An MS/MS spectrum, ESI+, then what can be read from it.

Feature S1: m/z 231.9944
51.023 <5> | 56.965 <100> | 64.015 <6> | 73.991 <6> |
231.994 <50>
Likely inorganic or metal-containing ion. A better scan would help confirm this. Estimated probability 0.78. Elutes at 138 s.

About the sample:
Source: Homo sapiens
MS platform: Q Exactive
Study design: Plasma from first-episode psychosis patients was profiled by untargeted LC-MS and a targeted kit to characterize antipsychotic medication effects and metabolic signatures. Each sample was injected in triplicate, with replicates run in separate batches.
Material: plasma
Clinical group: first episode psychosis
Study: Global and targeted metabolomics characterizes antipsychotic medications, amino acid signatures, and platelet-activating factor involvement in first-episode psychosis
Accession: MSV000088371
